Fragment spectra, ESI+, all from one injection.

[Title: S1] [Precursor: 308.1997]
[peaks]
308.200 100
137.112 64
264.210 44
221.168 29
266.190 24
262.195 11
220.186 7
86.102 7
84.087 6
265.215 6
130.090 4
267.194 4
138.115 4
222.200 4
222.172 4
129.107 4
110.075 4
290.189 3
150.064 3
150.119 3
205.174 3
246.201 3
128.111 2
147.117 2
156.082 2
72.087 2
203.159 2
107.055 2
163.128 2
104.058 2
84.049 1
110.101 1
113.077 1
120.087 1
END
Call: Tentative composition C16H26N3O3+. A better scan would help confirm this. Elutes at 148 s.

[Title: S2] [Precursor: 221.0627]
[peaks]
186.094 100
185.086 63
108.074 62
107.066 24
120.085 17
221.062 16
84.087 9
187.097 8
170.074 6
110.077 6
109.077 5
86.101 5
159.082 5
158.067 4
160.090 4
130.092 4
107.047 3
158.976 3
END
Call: Tentative composition C9H15Cl2N2+. A better scan would help confirm this. Elutes at 116 s.
Peak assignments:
160.090 = C8H15ClN+ loss of CClN
170.074 = C9H13ClN+ loss of H2ClN
185.086 = C9H14ClN2+ loss of HCl
221.062 = C9H15Cl2N2+ (precursor)

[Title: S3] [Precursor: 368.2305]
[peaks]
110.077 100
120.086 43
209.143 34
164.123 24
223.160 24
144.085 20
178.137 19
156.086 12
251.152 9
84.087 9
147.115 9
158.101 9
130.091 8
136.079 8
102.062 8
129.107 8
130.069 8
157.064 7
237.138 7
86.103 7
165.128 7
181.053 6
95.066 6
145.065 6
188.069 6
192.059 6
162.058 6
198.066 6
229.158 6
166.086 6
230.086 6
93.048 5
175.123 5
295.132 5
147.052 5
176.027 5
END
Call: C17H30N5O4+; most likely C17H29N5O4 as [M+H]+. No structure assigned. Much of the strong signal is not assigned to this ion. Elutes at 129 s.

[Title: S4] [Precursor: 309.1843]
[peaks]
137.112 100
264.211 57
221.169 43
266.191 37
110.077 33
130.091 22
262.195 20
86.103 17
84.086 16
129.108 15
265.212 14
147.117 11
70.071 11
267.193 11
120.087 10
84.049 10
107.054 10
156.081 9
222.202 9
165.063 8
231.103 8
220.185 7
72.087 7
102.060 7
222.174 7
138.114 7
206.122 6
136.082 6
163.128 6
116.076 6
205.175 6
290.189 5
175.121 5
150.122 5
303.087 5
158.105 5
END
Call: Tentative composition C16H25N2O4+. The call may need more than this one scan. Much of the strong signal is not assigned to this ion. Elutes at 144 s.

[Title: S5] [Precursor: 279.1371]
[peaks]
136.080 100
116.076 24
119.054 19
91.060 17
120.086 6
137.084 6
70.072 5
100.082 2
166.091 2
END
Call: Tentative composition C14H19N2O4+. A better scan would help confirm this. Much of the strong signal is not assigned to this ion. Elutes at 112 s.

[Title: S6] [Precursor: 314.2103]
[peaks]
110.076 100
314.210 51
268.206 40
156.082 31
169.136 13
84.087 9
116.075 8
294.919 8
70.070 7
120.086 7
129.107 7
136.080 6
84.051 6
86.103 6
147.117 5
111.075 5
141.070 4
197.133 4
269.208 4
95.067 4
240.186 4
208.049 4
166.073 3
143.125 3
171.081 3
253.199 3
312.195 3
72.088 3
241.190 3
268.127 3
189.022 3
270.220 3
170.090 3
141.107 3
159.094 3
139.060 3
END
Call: Tentative composition C15H28N3O4+. Elutes at 137 s.

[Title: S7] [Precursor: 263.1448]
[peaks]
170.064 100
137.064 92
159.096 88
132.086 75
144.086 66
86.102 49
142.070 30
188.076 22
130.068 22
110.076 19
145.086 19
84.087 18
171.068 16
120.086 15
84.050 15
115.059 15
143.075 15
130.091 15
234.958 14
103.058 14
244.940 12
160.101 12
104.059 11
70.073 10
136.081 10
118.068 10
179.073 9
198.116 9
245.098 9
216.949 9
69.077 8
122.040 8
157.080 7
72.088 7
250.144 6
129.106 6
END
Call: Formula candidates: C11H23N2O3S+, score 0.12. Elutes at 140 s.

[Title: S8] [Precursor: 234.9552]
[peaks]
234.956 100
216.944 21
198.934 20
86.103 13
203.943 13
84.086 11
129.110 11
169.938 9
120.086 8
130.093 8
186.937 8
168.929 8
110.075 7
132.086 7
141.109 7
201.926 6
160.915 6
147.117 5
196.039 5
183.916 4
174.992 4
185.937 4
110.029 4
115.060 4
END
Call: Reads as inorganic or metal-containing ion. A better scan would help confirm this. Elutes at 127 s.

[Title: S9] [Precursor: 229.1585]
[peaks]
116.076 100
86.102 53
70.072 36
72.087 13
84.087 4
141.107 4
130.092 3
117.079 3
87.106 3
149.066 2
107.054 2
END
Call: Tentative composition C16H21O+. May be an in-source fragment. Much of the strong signal is not assigned to this ion. Elutes at 148 s.

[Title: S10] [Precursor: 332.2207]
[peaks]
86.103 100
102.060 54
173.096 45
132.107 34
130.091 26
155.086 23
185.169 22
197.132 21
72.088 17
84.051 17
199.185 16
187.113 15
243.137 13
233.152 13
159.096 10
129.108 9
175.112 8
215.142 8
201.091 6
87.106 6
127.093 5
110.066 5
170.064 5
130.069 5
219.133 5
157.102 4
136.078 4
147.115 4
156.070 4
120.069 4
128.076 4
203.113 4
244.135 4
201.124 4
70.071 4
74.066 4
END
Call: Composition C15H30N3O5+; not identified further. A better scan would help confirm this. Much of the strong signal is not assigned to this ion. Elutes at 138 s.

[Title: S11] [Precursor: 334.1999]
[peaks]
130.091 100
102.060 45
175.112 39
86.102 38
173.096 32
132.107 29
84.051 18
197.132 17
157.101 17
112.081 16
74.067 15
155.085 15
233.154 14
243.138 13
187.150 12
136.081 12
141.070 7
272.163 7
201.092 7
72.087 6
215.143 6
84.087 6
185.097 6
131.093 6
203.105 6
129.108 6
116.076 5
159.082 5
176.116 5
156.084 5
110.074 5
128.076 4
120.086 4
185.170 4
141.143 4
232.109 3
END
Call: Losses from the precursor: C3H9NO2 to 243.138. Formula candidates: C16H33NO2PS+, score 0.11. Elutes at 145 s.

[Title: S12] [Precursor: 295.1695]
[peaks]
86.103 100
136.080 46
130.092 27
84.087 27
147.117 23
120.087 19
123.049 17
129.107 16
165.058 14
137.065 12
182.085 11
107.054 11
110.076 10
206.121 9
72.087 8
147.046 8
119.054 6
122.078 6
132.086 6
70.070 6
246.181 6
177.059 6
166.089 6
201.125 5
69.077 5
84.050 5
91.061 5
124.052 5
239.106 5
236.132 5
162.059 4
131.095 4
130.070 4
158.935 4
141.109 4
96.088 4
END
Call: Composition C15H23N2O4+; not identified further. A better scan would help confirm this. Much of the strong signal is not assigned to this ion. Elutes at 143 s.

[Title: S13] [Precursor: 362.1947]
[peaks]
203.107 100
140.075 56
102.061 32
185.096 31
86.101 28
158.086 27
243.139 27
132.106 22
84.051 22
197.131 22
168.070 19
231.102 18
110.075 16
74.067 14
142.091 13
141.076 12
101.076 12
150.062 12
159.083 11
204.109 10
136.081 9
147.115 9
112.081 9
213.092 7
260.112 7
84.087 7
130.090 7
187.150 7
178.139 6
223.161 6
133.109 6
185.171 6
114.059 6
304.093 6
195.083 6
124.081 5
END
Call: C15H28N3O7+; most likely C15H27N3O7 as [M+H]+. No structure assigned. Much of the strong signal is not assigned to this ion. Elutes at 147 s.

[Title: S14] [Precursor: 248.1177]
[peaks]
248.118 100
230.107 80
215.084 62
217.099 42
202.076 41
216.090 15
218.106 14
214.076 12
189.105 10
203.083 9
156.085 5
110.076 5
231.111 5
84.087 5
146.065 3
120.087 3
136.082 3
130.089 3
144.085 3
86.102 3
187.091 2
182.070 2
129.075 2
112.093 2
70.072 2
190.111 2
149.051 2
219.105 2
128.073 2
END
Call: Losses from the precursor: H2O to 230.107, CH2O to 218.106, C2H6O to 202.076. Elutes at 150 s.

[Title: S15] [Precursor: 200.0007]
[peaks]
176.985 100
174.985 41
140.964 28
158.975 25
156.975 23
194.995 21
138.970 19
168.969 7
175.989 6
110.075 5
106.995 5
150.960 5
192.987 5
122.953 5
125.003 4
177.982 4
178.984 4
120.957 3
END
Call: Reads as inorganic or metal-containing ion. Elutes at 119 s.

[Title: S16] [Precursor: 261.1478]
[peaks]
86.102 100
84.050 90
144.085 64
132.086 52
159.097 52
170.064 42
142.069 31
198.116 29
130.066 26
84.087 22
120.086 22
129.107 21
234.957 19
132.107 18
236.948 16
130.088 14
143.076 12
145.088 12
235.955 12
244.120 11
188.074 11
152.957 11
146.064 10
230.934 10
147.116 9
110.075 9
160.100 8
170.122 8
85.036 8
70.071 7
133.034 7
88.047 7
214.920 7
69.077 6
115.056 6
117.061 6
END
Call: Losses from the precursor: C5H8O4 to 129.107. Low-mass fragments fit 130.088 C6H12NO2+, 115.056 C9H7+. Elutes at 135 s.

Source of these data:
Sample origin: Mus musculus
MS platform: impact
Preparation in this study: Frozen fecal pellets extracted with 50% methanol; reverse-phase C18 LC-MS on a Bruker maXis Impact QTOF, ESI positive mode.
Time: day 0 post-infection
Health: healthy
Infection phase: pre
Extract: 50% methanol
Material: feces
Treatment: uninfected control
Latitude and longitude as deposited: 32.84 N, 117.26 W
Method: LC-MS C18 positive ESI, maXis Impact
Tags: Chagas, fecal, Trypanosoma cruzi
